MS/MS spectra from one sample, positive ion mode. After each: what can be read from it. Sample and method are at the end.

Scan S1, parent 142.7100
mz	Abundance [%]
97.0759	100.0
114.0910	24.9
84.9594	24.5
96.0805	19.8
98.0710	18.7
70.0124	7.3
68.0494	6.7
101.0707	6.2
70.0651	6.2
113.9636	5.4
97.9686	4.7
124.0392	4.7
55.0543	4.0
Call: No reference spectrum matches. No confident formula. Eluted at 1.2 min.

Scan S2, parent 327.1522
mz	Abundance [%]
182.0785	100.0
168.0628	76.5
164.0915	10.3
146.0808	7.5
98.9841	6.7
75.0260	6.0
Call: Best ion formula, uncertain: C13H24N2NaO6+. Eluted at 1.2 min.
Peak formulas, by exact mass: m/z 146.0808 C6H12NO3+ | m/z 164.0915 C6H14NO4+ | m/z 168.0628 C6H11NNaO3+ | m/z 182.0785 C7H13NNaO3+

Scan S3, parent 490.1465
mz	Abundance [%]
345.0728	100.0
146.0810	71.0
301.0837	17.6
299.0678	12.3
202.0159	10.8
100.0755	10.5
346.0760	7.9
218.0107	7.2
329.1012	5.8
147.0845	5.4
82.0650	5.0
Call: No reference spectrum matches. No confident formula. Fragments with one fitting formula: 146.0810 C6H12NO3+, 100.0755 C5H10NO+. Eluted at 1.2 min.

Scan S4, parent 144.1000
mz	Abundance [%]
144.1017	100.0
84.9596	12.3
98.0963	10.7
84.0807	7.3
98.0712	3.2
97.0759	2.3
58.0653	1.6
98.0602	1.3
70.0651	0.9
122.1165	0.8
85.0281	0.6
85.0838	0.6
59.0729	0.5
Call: Ion formula C7H14NO2+; adduct and structure open. Eluted at 1.3 min.
Peak formulas, by exact mass: m/z 58.0653 C3H8N+ | m/z 70.0651 C4H8N+ | m/z 84.0807 C5H10N+ | m/z 85.0281 C4H5O2+ | m/z 98.0602 C5H8NO+ | m/z 98.0963 C6H12N+ | m/z 144.1017 C7H14NO2+ precursor

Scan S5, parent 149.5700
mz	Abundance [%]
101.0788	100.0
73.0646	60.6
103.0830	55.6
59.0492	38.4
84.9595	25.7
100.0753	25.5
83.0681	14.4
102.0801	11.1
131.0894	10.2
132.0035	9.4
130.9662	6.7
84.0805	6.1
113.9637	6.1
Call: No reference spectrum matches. No confident formula. Eluted at 1.2 min.

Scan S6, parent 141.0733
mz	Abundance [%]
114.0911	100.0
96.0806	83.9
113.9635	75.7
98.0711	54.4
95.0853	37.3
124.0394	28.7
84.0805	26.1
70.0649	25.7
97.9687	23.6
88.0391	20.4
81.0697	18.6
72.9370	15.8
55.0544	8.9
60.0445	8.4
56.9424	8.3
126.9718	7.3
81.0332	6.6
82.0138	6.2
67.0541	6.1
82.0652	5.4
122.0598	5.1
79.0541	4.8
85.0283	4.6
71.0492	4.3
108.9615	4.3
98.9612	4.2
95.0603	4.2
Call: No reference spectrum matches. No confident formula. Fragments with one fitting formula: 95.0853 C7H11+, 81.0697 C6H9+, 67.0541 C5H7+, 60.0445 C2H6NO+, 55.0544 C4H7+. Eluted at 1.3 min.

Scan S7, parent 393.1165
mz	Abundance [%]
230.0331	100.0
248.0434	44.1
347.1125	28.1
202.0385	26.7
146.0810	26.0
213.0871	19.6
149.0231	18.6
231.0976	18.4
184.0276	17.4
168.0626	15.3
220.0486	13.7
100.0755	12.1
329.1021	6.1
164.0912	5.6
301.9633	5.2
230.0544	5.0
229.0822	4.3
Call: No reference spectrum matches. Tentative formulas, best first: C13H22N4O8P+ (89% of fragment height). Fragments with one fitting formula: 146.0810 C6H12NO3+, 100.0755 C5H10NO+. Eluted at 1.2 min.

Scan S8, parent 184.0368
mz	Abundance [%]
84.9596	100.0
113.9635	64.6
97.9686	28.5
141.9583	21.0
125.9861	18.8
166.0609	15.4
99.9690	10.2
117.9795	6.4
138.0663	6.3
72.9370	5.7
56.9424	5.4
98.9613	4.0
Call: Ion formula C6H11KNO3+; adduct and structure open. Another ion of the same compound would help confirm this. Much of the strong signal is not assigned to this ion. Eluted at 1.2 min.

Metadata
The study covers: Bacteria, Fungi
Acquired on: Q Exactive Plus
Extract: 50% methanol soak
Material: wood shavings extract
Method: reverse phase LC-MS/MS, Q Exactive Plus
Title: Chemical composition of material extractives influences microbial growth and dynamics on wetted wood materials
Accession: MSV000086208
